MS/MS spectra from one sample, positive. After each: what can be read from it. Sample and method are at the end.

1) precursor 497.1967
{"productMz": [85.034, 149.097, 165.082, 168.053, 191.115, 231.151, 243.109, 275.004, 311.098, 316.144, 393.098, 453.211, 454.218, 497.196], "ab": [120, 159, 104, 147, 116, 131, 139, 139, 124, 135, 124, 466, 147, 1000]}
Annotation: Best ion formula, uncertain: C22H34NaO11+. Another ion of the same compound would help confirm this. It comes off at 162 s.

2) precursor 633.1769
{"productMz": [161.010, 177.054, 179.033, 303.084, 304.081, 331.097, 359.044, 377.049, 476.112, 630.168, 630.242, 630.664, 631.167, 633.177], "ab": [40, 49, 65, 187, 52, 130, 44, 41, 210, 143, 45, 99, 220, 1000], "ion": ["", "C10H9O3+", "C9H7O4+", "", "", "", "", "", "", "", "", "", "", "C28H34NaO15+ (precursor)"]}
Annotation: Best ion formula, uncertain: C28H34NaO15+. It comes off at 165 s.
Chance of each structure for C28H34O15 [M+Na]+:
  COc1ccc(C2CC(=O)c3c(O)cc(OC4OC(CO)C(OC5OC(C)C(O)C(O)C5O)C(O)C4O)cc3O2)cc1O, p=4%
  Hesperidin, COc1ccc(C2CC(=O)c3c(O)cc(OC4OC(COC5OC(C)C(O)C(O)C5O)C(O)C(O)C4O)cc3O2)cc1O, p=3%
  COc1ccc(C2CC(=O)c3c(O)cc(OC4OCC(O)(COC5OC(C)C(O)C(O)C5O)C(O)C4O)cc3O2)cc1O, p=3%
  not listed, p=90%

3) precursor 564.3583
{"productMz": [89.056, 133.085, 145.024, 177.053, 177.107, 207.064, 283.059, 284.074, 371.226, 433.112, 547.328, 548.332, 561.303, 564.360], "ab": [99, 359, 165, 558, 135, 120, 123, 93, 74, 184, 622, 135, 87, 1000], "ion": ["", "C6H13O3+", "", "C10H9O3+", "", "C11H11O4+", "", "", "C16H35O9+", "", "C24H51O13+ (NH3 lost)", "", "", "C24H54NO13+ (precursor)"]}
Annotation: Likely dodecaethylene glycol, OCCOCCOCCOCCOCCOCCOCCOCCOCCOCCOCCOCCO (C24H50O13, [M+NH4]+). It comes off at 145 s.
Chance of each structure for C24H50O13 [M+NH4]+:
  dodecaethylene glycol, OCCOCCOCCOCCOCCOCCOCCOCCOCCOCCOCCOCCO, p=82%
  not listed, p=18%

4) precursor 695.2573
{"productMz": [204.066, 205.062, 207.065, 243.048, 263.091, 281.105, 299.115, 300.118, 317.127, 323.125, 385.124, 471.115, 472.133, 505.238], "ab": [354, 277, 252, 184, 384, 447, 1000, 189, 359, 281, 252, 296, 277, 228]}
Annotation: Tentative formulas, best first: C39H39N2O10+ (score 0.11, explains 100%). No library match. It comes off at 159 s.

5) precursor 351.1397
{"productMz": [125.056, 126.996, 185.004, 236.996, 247.127, 263.047, 265.141, 271.057, 272.063, 273.063, 323.075, 327.071, 344.174, 351.138], "ab": [86, 215, 106, 112, 478, 83, 310, 1000, 83, 127, 80, 83, 80, 599], "ion": ["C5H10NaO2+", "", "C5H6NaO6+", "", "C13H20NaO3+", "", "", "", "", "", "", "", "", "C16H24NaO7+ (precursor)"]}
Annotation: Likely formula C16H24O7 ([M+Na]+, ion C16H24NaO7+). This scan alone may not settle the call. It comes off at 160 s.

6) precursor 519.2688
{"productMz": [121.082, 121.099, 147.068, 148.075, 160.074, 191.116, 193.081, 207.061, 209.179, 313.066, 327.181, 435.119, 498.495, 519.266], "ab": [92, 132, 77, 259, 707, 103, 87, 79, 103, 82, 79, 87, 100, 1000], "ion": ["", "", "", "C9H10NO+", "C10H10NO+", "C11H15N2O+", "C6H13N2O5+", "C6H11N2O6+", "", "C12H13N2O8+", "C17H27O6+", "", "", "C27H39N2O8+ (precursor)"]}
Annotation: Likely formula C27H38N2O8 ([M+H]+, ion C27H39N2O8+). This scan alone may not settle the call. It comes off at 156 s.

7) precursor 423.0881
{"productMz": [85.025, 105.018, 226.081, 227.027, 245.018, 269.021, 271.039, 311.137, 337.086, 338.112, 377.057, 377.732, 379.100, 423.087], "ab": [23, 16, 19, 28, 18, 16, 54, 34, 30, 20, 18, 18, 113, 1000], "ion": ["C2H6NaO2+", "C3H5O4+", "", "", "", "", "C9H12NaO8+", "", "C14H18NaO8+ (C3H2O3 lost)", "", "", "", "C16H20NaO9+ (CO2 lost)", "C17H20NaO11+ (precursor)"]}
Annotation: Likely formula C17H20O11 ([M+Na]+, ion C17H20NaO11+). This scan alone may not settle the call. It comes off at 149 s.

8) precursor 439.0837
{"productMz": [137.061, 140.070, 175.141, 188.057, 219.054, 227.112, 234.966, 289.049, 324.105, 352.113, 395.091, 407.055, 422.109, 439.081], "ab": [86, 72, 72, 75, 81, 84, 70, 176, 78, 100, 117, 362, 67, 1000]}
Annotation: Neutral losses: CH4O to 407.055, CO2 to 395.091. Formula: undetermined. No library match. It comes off at 151 s.

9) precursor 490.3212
{"productMz": [89.059, 103.073, 133.086, 147.105, 175.108, 177.052, 177.110, 191.122, 221.137, 290.142, 341.209, 473.294, 474.290, 490.322], "ab": [331, 242, 126, 159, 68, 77, 120, 79, 99, 114, 79, 868, 159, 1000], "ion": ["C4H9O2+", "", "C6H13O3+", "", "", "", "C8H17O4+", "", "C10H21O5+", "", "", "C21H45O11+ (NH3 lost)", "C20H44NO11+ (CH4 lost)", "C21H48NO11+ (precursor)"]}
Annotation: Tentatively COCCOCCOCCOCCOCCOCCOCCOCCOCCOCCO (C21H44O11, [M+NH4]+). This scan alone may not settle the call. It comes off at 152 s.
Chance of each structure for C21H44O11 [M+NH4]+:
  COCCOCCOCCOCCOCCOCCOCCOCCOCCOCCO, p=66%
  not listed, p=34%

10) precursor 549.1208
{"productMz": [156.963, 205.019, 269.052, 310.099, 313.069, 314.071, 325.064, 329.074, 339.065, 343.080, 344.082, 470.114, 527.013, 549.122], "ab": [97, 86, 120, 97, 567, 195, 312, 86, 95, 759, 255, 97, 181, 1000], "ion": ["", "C3H9O10+", "C8H13O10+", "", "C17H13O6+", "", "", "", "", "C18H15O7+", "", "", "", "C25H25O14+ (precursor)"]}
Annotation: Likely formula C25H24O14 ([M+H]+, ion C25H25O14+). This scan alone may not settle the call. It comes off at 164 s.

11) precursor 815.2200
{"productMz": [127.039, 160.073, 163.069, 171.089, 187.066, 289.090, 301.030, 303.053, 332.054, 347.073, 348.072, 429.169, 653.176, 654.142], "ab": [78, 41, 52, 44, 45, 41, 74, 70, 67, 1000, 112, 46, 149, 41], "ion": ["C6H7O3+", "", "", "", "", "C12H17O8+", "", "C8H15O12+", "", "C17H15O8+", "", "C27H25O5+", "", ""]}
Annotation: Best ion formula, uncertain: C35H43O22+. It comes off at 149 s.

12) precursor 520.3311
{"productMz": [89.058, 131.067, 133.082, 176.037, 177.107, 207.064, 221.139, 255.157, 259.091, 328.126, 503.307, 504.308, 505.311, 520.335], "ab": [249, 86, 467, 63, 130, 71, 154, 71, 91, 76, 911, 374, 95, 1000], "ion": ["C4H9O2+", "", "", "", "", "C11H11O4+", "C10H21O5+", "C14H23O4+", "", "", "C22H47O12+ (NH3 lost)", "", "", "C22H50NO12+ (precursor)"]}
Annotation: Likely undecaethylene glycol, OCCOCCOCCOCCOCCOCCOCCOCCOCCOCCOCCO (C22H46O12, [M+NH4]+). It comes off at 136 s.
Chance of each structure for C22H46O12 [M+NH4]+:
  undecaethylene glycol, OCCOCCOCCOCCOCCOCCOCCOCCOCCOCCOCCO, p=83%
  not listed, p=17%

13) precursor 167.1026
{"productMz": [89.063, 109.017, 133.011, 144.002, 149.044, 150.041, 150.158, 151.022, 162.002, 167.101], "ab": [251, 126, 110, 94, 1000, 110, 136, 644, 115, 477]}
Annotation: Likely siloxane background ion. This scan alone may not settle the call. It comes off at 143 s.

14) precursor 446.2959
{"productMz": [89.057, 103.073, 133.078, 138.108, 177.116, 239.148, 253.146, 258.067, 340.080, 429.144, 429.266, 430.276, 431.147, 446.296], "ab": [135, 370, 97, 109, 166, 158, 95, 123, 92, 115, 1000, 221, 120, 917], "ion": ["", "C5H11O2+", "", "", "", "C10H23O6+", "", "", "", "", "C19H41O10+ (NH3 lost)", "", "", "C19H44NO10+ (precursor)"]}
Annotation: Likely formula C19H40O10 ([M+NH4]+, ion C19H44NO10+). This scan alone may not settle the call. It comes off at 143 s.
Chance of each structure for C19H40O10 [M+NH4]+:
  nonaethylene glycol monomethyl ether, COCCOCCOCCOCCOCCOCCOCCOCCOCCO, p=42%
  not listed, p=58%

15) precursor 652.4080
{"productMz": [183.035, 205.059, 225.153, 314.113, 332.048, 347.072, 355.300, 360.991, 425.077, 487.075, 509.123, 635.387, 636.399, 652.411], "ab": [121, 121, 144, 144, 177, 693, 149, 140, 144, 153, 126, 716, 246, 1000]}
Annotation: Best ion formula, uncertain: C28H62NO15+. This scan alone may not settle the call. It comes off at 160 s.

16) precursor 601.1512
{"productMz": [133.103, 150.089, 151.035, 207.998, 246.108, 271.059, 289.117, 303.014, 315.979, 509.139, 579.181, 599.181, 599.241, 601.147], "ab": [148, 129, 98, 129, 113, 617, 207, 117, 98, 145, 117, 141, 164, 1000], "ion": ["", "", "C6H8NaO3+", "", "", "C15H11O5+", "C18H18NaO2+", "", "", "", "", "", "", "C27H30NaO14+ (precursor)"]}
Annotation: Best ion formula, uncertain: C27H30NaO14+. It comes off at 161 s.

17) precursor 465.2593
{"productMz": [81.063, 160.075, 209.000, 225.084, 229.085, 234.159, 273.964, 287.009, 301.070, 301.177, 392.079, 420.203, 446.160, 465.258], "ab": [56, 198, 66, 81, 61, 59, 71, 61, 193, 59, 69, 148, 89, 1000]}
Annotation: Neutral losses: C2H7N to 420.203. Formula: undetermined. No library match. It comes off at 163 s.

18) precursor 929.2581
{"productMz": [127.037, 195.031, 217.158, 227.978, 271.067, 289.089, 307.100, 317.064, 451.145, 523.104, 586.085, 708.782, 767.213, 780.641], "ab": [269, 119, 122, 112, 99, 143, 116, 1000, 95, 95, 102, 99, 224, 109], "ion": ["", "", "C15H21O+", "", "C8H15O10+", "C12H17O8+", "C12H19O9+", "C16H13O7+", "", "C23H23O14+", "", "", "", ""]}
Annotation: Best ion formula, uncertain: C40H49O25+. It comes off at 164 s.

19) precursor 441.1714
{"productMz": [145.047, 153.126, 287.043, 289.044, 325.085, 355.169, 379.173, 390.206, 397.150, 397.185, 398.192, 413.144, 423.160, 441.171], "ab": [20, 24, 17, 23, 14, 20, 45, 18, 31, 121, 28, 16, 26, 1000], "ion": ["C4H10NaO4+", "", "", "", "C13H18NaO8+", "C16H28NaO7+ (C3H2O3 lost)", "C18H28NaO7+ (CH2O3 lost)", "", "", "C18H30NaO8+ (CO2 lost)", "", "C17H26NaO10+ (C2H4 lost)", "C19H28NaO9+ (H2O lost)", "C19H30NaO10+ (precursor)"]}
Annotation: Best ion formula, uncertain: C19H30NaO10+. This scan alone may not settle the call. It comes off at 155 s.

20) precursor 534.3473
{"productMz": [83.048, 103.074, 134.090, 147.097, 197.129, 311.155, 356.229, 367.074, 375.131, 445.040, 463.819, 498.064, 517.322, 534.349], "ab": [89, 143, 61, 75, 77, 63, 80, 61, 66, 68, 61, 63, 535, 1000], "ion": ["C5H7O+", "C5H11O2+", "", "", "", "", "C15H34NO8+", "", "", "", "", "", "C23H49O12+ (NH3 lost)", "C23H52NO12+ (precursor)"]}
Annotation: Best ion formula, uncertain: C23H52NO12+. This scan alone may not settle the call. It comes off at 161 s.
Chance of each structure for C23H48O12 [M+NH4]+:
  COCCOCCOCCOCCOCCOCCOCCOCCOCCOCCOCCO, p=27%
  OCCOCCOCCOCCCOCCOCCOCCOCCOCCOCCOCCO (in silico), p=6%
  not listed, p=67%

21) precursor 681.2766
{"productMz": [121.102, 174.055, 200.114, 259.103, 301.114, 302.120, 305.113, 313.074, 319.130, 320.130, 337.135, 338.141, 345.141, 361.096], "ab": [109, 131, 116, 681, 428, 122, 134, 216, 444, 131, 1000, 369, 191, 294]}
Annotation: Small ions: 121.102 C9H13+. Tentative formulas, best first: C34H41N4O11+ (score 0.12, explains 97%). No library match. It comes off at 137 s.

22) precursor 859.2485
{"productMz": [153.022, 177.056, 231.044, 303.086, 303.207, 304.083, 346.098, 369.094, 431.130, 447.128, 489.139, 497.091, 551.141, 552.135], "ab": [91, 98, 82, 1000, 76, 150, 143, 119, 119, 83, 126, 72, 202, 74], "ion": ["", "", "", "C16H15O6+", "C23H27+", "", "", "C20H17O7+", "", "C22H23O10+", "", "C21H21O14+", "", ""]}
Annotation: Likely formula C37H46O23 ([M+H]+, ion C37H47O23+). This scan alone may not settle the call. It comes off at 147 s.

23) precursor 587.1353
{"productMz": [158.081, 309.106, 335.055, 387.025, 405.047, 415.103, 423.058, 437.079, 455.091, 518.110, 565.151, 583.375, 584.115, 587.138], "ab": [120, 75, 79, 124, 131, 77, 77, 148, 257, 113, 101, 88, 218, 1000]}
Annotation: Best ion formula, uncertain: C26H28NaO14+. It comes off at 137 s.

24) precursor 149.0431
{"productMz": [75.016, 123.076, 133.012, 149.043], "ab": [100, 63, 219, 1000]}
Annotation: Best ion formula, uncertain: C4H6N4NaO+. It comes off at 144 s.

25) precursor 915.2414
{"productMz": [145.048, 187.057, 229.922, 247.933, 250.900, 299.923, 303.045, 304.050, 319.936, 321.924, 565.969, 657.986, 677.978, 753.200], "ab": [156, 136, 148, 504, 119, 185, 1000, 161, 237, 205, 296, 126, 338, 161], "ion": ["C6H9O4+", "", "", "", "", "", "", "", "", "", "", "", "", ""]}
Annotation: Likely formula C39H50O27 ([M+H-2H2O]+, ion C39H47O25+). This scan alone may not settle the call. It comes off at 157 s.

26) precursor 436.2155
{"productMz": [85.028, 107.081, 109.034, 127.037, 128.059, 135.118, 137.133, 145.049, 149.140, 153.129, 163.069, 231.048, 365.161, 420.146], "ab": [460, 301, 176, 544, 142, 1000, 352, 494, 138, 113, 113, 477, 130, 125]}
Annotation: Likely formula C19H30O10 ([M+NH4]+, ion C19H34NO10+). Much of the strong signal is not assigned to this ion. It comes off at 156 s.

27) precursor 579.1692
{"productMz": [271.058, 272.062, 433.111, 434.115, 435.116, 579.168], "ab": [1000, 148, 499, 114, 30, 170], "ion": ["C15H11O5+", "", "C21H21O10+", "", "", "C27H31O14+ (precursor)"]}
Annotation: Tentatively Isorhoifolin, CC1OC(OCC2OC(Oc3cc(O)c4c(=O)cc(-c5ccc(O)cc5)oc4c3)C(O)C(O)C2O)C(O)C(O)C1O or a related isomer (C27H30O14, [M+H]+). It comes off at 160 s.
Chance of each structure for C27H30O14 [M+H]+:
  Isorhoifolin, CC1OC(OCC2OC(Oc3cc(O)c4c(=O)cc(-c5ccc(O)cc5)oc4c3)C(O)C(O)C2O)C(O)C(O)C1O, p=68%
  not listed, p=32%

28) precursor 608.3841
{"productMz": [89.059, 133.087, 177.109, 187.988, 279.115, 283.172, 285.039, 317.074, 327.096, 591.358, 592.365, 593.390, 605.221, 608.388], "ab": [115, 358, 213, 105, 105, 122, 101, 105, 118, 1000, 209, 112, 186, 902], "ion": ["C4H9O2+", "C6H13O3+", "", "", "", "C12H27O7+", "", "", "", "C26H55O14+ (NH3 lost)", "", "", "", "C26H58NO14+ (precursor)"]}
Annotation: C26H54O14, seen as [M+NH4]+; assigned to HO-PEG13-OH, OCCOCCOCCOCCOCCOCCOCCOCCOCCOCCOCCOCCOCCO. This scan alone may not settle the call. It comes off at 152 s.
Chance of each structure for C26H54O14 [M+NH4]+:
  HO-PEG13-OH, OCCOCCOCCOCCOCCOCCOCCOCCOCCOCCOCCOCCOCCO, p=93%
  not listed, p=7%

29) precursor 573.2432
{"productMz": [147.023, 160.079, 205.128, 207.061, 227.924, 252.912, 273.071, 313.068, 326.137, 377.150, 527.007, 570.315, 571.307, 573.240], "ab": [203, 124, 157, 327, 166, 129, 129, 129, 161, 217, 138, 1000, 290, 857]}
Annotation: Best ion formula, uncertain: C29H37N2O10+. This scan alone may not settle the call. It comes off at 145 s.

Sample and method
Sample origin: Citrus sinensis
Mass spectrometer: maXis 4G
Sample metadata: extract: ethanol (100%); material: leaf
Study: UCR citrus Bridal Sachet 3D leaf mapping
